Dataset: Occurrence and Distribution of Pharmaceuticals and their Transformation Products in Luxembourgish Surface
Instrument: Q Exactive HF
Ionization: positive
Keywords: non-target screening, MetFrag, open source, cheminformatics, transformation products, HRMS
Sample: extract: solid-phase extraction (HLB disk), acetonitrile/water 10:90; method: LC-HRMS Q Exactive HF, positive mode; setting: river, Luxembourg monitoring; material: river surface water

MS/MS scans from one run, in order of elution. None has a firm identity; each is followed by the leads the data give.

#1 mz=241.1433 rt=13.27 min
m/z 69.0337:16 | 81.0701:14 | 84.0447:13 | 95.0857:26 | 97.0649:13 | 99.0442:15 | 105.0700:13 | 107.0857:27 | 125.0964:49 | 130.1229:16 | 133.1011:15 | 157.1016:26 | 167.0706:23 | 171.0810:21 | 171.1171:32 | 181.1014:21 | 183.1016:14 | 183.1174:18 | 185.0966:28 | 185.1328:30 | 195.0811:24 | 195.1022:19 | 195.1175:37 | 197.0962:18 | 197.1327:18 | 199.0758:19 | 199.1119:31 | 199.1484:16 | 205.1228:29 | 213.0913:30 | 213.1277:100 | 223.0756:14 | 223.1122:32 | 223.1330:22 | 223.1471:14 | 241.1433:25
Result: The ion is C13H21O4+. A better scan would help confirm this.

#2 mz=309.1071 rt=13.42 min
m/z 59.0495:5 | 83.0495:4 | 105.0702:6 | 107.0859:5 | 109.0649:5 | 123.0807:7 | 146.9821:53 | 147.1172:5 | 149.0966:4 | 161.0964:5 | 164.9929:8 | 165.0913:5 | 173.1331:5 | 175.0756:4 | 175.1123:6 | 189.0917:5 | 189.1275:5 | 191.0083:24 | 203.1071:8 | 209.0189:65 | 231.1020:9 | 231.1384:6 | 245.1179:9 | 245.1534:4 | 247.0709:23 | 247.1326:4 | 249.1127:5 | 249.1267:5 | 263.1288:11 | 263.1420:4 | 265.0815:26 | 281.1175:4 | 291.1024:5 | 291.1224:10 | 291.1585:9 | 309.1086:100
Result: Ion C10H23NaO7P+, likely [M+Na]+ of C10H23O7P; structure open. Likely class: Organic phosphoric acids and derivatives. This ion alone may not settle the call.
Annotated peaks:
  m/z 309.1086 precursor
  m/z 265.0815 C8H19NaO6P+ (loss of C2H4O)
  m/z 247.0709 C8H17NaO5P+ (loss of C2H6O2)
  m/z 209.0189 C4H11NaO6P+
  m/z 191.0083 C4H9NaO5P+
  m/z 165.0913 C10H13O2+
  m/z 164.9929 C2H7NaO5P+
  m/z 149.0966 C10H13O+
  m/z 146.9821 C2H5NaO4P+
  m/z 123.0807 C8H11O+
  m/z 109.0649 C7H9O+
  m/z 107.0859 C8H11+
  m/z 105.0702 C8H9+
  m/z 83.0495 C5H7O+
  m/z 59.0495 C3H7O+

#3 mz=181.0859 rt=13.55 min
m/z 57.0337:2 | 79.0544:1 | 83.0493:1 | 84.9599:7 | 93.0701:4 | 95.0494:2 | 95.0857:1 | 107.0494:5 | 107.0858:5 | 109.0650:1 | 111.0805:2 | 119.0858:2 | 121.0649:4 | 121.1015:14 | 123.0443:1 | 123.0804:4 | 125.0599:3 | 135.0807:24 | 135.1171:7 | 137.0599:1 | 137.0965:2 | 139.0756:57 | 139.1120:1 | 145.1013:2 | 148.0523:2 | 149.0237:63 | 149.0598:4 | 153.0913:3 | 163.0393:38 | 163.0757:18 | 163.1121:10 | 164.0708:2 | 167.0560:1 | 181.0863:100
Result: The ion is C10H13O3+.

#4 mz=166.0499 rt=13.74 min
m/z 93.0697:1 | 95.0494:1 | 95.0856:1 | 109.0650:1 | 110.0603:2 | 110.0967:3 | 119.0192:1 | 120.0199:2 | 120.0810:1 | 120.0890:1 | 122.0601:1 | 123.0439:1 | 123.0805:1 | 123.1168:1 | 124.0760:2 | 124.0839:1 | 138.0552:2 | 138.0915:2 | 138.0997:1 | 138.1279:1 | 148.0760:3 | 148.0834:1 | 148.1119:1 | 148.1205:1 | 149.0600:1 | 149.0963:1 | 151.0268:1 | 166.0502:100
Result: Ion C8H8NO3+, likely [M+H]+ of C8H7NO3; structure open.

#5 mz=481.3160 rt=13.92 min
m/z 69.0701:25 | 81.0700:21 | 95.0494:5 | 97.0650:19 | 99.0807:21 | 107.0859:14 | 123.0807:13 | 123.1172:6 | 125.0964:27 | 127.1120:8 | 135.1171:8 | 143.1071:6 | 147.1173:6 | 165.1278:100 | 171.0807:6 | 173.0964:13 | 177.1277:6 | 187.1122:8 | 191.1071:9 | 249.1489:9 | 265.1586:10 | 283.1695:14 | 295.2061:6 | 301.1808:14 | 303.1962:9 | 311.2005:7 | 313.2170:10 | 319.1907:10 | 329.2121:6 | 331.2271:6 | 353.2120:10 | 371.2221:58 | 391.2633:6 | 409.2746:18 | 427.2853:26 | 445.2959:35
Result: Likely Ecdysterone, CC(C)(O)CCC(O)C(C)(O)C1CCC2(O)C3=CC(=O)C4CC(O)C(O)CC4(C)C3CCC12C (C27H44O7, [M+H]+). Likely class: Steroids and steroid derivatives.
Possible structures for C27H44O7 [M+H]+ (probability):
  Ecdysterone, CC(C)(O)CCC(O)C(C)(O)C1CCC2(O)C3=CC(=O)C4CC(O)C(O)CC4(C)C3CCC12C, p=76%
  CC(C)(O)CCC(O)C(C)(O)C1CCC(=O)C23CC(=O)C4CC(O)C(O)CC4(C)C2CCC13C, p=3%
  something else, p=21%
Annotated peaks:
  m/z 445.2959 C27H41O5+ (loss of 2 H2O)
  m/z 427.2853 C27H39O4+ (loss of 3 H2O)
  m/z 409.2746 C27H37O3+ (loss of H8O4)
  m/z 391.2633 C27H35O2+ (loss of H10O5)
  m/z 331.2271 C21H31O3+
  m/z 319.1907 C19H27O4+ (*C1CCC2(O)C3=CC(=O)C4CC(O)C(O)CC4(C)C3CCC12C)
  m/z 303.1962 C19H27O3+
  m/z 249.1489 C15H21O3+
  m/z 191.1071 C12H15O2+
  m/z 187.1122 C13H15O+
  m/z 177.1277 C12H17O+
  m/z 173.0964 C12H13O+
  m/z 171.0807 C12H11O+
  m/z 165.1278 C11H17O+
  m/z 147.1173 C11H15+
  m/z 143.1071 C8H15O2+
  m/z 135.1171 C10H15+
  m/z 127.1120 C8H15O+
  m/z 125.0964 C8H13O+
  m/z 123.1172 C9H15+
  m/z 123.0807 C8H11O+
  m/z 107.0859 C8H11+
  m/z 99.0807 C6H11O+
  m/z 97.0650 C6H9O+
  m/z 95.0494 C6H7O+
  m/z 81.0700 C6H9+
  m/z 69.0701 C5H9+

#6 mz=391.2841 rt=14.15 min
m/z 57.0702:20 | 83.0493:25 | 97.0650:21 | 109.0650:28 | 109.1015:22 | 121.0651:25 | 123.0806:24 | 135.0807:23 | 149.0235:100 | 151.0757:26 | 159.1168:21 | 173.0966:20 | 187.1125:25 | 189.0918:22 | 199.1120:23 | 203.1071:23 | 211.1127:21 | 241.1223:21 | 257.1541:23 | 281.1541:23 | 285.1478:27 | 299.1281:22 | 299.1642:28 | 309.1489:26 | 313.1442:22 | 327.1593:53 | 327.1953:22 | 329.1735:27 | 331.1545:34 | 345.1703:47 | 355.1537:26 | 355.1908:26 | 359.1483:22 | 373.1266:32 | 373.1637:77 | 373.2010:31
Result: The ion is C24H39O4+.

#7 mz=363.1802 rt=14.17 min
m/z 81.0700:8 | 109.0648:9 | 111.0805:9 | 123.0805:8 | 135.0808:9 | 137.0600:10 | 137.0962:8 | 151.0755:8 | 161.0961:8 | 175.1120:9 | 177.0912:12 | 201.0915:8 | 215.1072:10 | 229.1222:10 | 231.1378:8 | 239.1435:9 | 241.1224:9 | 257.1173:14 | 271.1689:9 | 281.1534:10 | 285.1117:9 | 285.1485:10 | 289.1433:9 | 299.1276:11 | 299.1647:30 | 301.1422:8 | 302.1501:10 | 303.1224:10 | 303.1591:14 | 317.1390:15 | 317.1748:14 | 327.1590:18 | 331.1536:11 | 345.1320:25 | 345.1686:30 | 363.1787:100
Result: Losses from the precursor: 2 H2O to 327.1590, C2H6O to 317.1390, C2H4O2 to 303.1591, CH2O2 + H2O to 299.1647. Small ions: 137.0962 C9H13O+, 135.0808 C9H11O+, 123.0805 C8H11O+, 111.0805 C7H11O+, 109.0648 C7H9O+, 81.0700 C6H9+.

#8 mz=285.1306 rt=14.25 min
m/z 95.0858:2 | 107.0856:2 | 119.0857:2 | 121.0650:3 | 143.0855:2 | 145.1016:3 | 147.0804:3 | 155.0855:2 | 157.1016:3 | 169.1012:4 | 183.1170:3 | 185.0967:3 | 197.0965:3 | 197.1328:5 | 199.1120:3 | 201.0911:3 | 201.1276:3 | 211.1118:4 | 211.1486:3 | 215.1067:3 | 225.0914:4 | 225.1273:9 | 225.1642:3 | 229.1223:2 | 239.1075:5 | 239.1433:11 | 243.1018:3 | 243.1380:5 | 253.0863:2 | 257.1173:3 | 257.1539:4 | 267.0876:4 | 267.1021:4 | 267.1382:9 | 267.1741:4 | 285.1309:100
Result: Likely calcium adduct ion: CaC12H25N2OS+.

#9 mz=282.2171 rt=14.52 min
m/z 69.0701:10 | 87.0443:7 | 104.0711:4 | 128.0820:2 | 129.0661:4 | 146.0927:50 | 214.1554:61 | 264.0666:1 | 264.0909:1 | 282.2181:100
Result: Tentative formulas, best first: C15H28N3O2+, score 0.61. Under C15H28N3O2+: fragments: 214.1554 C10H20N3O2+, 146.0927 C5H12N3O2+, 129.0661 C5H9N2O2+, 104.0711 C4H10NO2+, 87.0443 C4H7O2+, 69.0701 C5H9+. Losses from the precursor: C5H8 to 214.1554.

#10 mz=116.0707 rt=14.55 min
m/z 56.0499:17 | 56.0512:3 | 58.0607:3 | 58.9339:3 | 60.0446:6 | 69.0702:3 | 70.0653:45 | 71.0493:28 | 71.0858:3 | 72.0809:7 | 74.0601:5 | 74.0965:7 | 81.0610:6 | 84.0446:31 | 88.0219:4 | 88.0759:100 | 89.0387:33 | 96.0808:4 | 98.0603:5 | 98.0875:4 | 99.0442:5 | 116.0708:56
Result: Ion C5H10NO2+, likely [M+H]+ of C5H9NO2; structure open.
Annotated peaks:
  m/z 116.0708 precursor
  m/z 99.0442 C5H7O2+ (loss of NH3)
  m/z 98.0603 C5H8NO+ (loss of H2O)
  m/z 88.0759 C4H10NO+ (loss of CO)
  m/z 84.0446 C4H6NO+ (loss of CH4O)
  m/z 74.0601 C3H8NO+ (loss of C2H2O)
  m/z 72.0809 C4H10N+ (loss of CO2)
  m/z 71.0493 C4H7O+ (loss of CH3NO)
  m/z 70.0653 C4H8N+ (loss of CH2O2)
  m/z 60.0446 C2H6NO+ (loss of C3H4O)
  m/z 56.0499 C3H6N+ (loss of C2H4O2)

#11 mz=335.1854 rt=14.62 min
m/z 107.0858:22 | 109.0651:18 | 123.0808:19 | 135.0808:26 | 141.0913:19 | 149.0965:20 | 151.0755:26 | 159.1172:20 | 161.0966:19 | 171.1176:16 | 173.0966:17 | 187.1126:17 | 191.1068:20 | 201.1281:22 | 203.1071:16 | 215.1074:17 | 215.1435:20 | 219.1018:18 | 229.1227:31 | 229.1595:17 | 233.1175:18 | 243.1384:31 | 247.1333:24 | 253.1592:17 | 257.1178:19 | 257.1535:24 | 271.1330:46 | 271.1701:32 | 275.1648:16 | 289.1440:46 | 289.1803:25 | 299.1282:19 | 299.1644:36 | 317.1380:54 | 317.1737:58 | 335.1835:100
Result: Losses from the precursor: 2 H2O to 299.1644, CH2O2 to 289.1803, C2H6O to 289.1440, CH2O2 + H2O to 271.1701. Small ions: 171.1176 C13H15+, 159.1172 C12H15+, 149.0965 C10H13O+, 141.0913 C8H13O2+, 135.0808 C9H11O+, 123.0808 C8H11O+, 109.0651 C7H9O+, 107.0858 C8H11+.

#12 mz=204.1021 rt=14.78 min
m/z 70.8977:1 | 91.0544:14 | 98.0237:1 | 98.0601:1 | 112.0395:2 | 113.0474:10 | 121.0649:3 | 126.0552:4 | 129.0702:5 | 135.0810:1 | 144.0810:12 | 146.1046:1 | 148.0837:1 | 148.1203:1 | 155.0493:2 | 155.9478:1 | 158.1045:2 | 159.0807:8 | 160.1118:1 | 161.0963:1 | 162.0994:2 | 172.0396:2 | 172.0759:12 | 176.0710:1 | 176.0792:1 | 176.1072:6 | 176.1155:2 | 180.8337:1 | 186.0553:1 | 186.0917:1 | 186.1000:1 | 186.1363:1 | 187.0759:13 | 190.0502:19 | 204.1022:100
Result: The ion is C12H14NO2+.
Possible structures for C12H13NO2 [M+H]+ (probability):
  2-benzyl-3-methoxy-1,2-dihydropyrrol-5-one, COC1=CC(=O)NC1Cc1ccccc1, p=43%
  something else, p=57%
Annotated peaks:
  m/z 204.1022 precursor
  m/z 187.0759 C12H11O2+ (loss of NH3)
  m/z 186.0917 C12H12NO+ (loss of H2O)
  m/z 176.1072 C11H14NO+ (loss of CO)
  m/z 176.0710 C10H10NO2+ (loss of C2H4)
  m/z 172.0759 C11H10NO+ (loss of CH4O)
  m/z 161.0963 C11H13O+ (loss of HNCO)
  m/z 160.1118 C11H14N+ (loss of CO2)
  m/z 159.0807 C11H11O+ (loss of CH3NO)
  m/z 155.0493 C11H7O+ (loss of CH7NO)
  m/z 144.0810 C10H10N+ (loss of C2H4O2)
  m/z 129.0702 C10H9+ (loss of C2H5NO2)
  m/z 126.0552 C6H8NO2+ (loss of C6H6)
  m/z 121.0649 C8H9O+ (loss of C4H5NO)
  m/z 112.0395 C5H6NO2+ (loss of C7H8)
  m/z 98.0237 C4H4NO2+
  m/z 91.0544 C7H7+

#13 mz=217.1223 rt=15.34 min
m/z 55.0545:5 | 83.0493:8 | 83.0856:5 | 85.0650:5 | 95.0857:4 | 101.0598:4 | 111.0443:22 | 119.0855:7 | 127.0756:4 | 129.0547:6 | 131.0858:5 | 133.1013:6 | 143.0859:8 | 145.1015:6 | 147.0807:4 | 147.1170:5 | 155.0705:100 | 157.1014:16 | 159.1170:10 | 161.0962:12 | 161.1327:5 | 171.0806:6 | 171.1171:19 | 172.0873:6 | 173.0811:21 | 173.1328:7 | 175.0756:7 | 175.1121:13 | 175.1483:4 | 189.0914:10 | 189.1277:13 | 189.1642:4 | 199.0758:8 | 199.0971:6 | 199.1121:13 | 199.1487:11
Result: The ion is C14H17O2+.

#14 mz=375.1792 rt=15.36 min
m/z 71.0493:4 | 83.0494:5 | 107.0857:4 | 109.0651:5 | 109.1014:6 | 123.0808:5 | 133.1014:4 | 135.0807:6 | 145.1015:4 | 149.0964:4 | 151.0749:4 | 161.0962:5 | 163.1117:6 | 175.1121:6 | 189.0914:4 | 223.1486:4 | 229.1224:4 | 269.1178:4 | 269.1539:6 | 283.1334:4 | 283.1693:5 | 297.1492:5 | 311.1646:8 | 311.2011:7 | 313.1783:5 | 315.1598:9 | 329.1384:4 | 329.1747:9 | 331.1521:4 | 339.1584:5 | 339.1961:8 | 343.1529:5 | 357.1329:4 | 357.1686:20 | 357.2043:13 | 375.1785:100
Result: Losses from the precursor: H2O to 357.1686, CH4O to 343.1529, CH2O2 to 329.1747, CH2O2 + H2O to 311.1646. Small ions: 149.0964 C10H13O+, 145.1015 C11H13+, 135.0807 C9H11O+, 133.1014 C10H13+, 123.0808 C8H11O+, 109.1014 C8H13+, 109.0651 C7H9O+, 107.0857 C8H11+, 83.0494 C5H7O+, 71.0493 C4H7O+.

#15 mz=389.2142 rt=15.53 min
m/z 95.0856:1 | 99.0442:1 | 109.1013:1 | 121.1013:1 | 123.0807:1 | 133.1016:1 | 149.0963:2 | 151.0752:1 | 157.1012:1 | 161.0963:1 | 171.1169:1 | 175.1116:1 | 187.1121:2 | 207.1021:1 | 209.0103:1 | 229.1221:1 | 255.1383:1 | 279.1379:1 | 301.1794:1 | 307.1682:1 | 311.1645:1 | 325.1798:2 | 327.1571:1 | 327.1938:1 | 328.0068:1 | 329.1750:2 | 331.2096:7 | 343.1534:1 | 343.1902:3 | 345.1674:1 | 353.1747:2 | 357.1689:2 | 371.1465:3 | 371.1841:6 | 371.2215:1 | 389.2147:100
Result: Tentative composition C17H34NaO8+. This ion alone may not settle the call.

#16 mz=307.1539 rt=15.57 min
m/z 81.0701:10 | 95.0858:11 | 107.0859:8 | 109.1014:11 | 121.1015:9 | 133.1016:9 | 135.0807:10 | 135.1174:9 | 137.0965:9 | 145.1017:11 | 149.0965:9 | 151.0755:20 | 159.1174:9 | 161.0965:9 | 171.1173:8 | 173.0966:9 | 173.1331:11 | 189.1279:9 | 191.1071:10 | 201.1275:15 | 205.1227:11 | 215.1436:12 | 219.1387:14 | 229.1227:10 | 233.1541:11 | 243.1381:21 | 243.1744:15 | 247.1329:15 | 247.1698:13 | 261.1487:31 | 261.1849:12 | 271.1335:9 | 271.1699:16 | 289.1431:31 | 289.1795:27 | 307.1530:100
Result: Ion C17H23O5+, likely [M+H]+ of C17H22O5; structure open.
Annotated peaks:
  m/z 307.1530 precursor
  m/z 289.1431 C17H21O4+ (loss of H2O)
  m/z 271.1335 C17H19O3+ (loss of 2 H2O)
  m/z 261.1487 C16H21O3+ (loss of CH2O2)
  m/z 247.1329 C15H19O3+ (loss of C2H4O2)
  m/z 243.1381 C16H19O2+ (loss of CH2O2 + H2O)
  m/z 233.1541 C15H21O2+ (loss of C2H2O3)
  m/z 229.1227 C15H17O2+ (loss of C2H6O3)
  m/z 219.1387 C14H19O2+ (loss of C3H4O3)
  m/z 215.1436 C15H19O+ (loss of C2H4O4)
  m/z 205.1227 C13H17O2+
  m/z 201.1275 C14H17O+
  m/z 191.1071 C12H15O2+
  m/z 189.1279 C13H17O+
  m/z 173.1331 C13H17+
  m/z 173.0966 C12H13O+
  m/z 171.1173 C13H15+
  m/z 161.0965 C11H13O+
  m/z 159.1174 C12H15+
  m/z 151.0755 C9H11O2+
  m/z 149.0965 C10H13O+
  m/z 145.1017 C11H13+
  m/z 137.0965 C9H13O+
  m/z 135.1174 C10H15+
  m/z 135.0807 C9H11O+
  m/z 133.1016 C10H13+
  m/z 121.1015 C9H13+
  m/z 109.1014 C8H13+
  m/z 107.0859 C8H11+
  m/z 95.0858 C7H11+
  m/z 81.0701 C6H9+
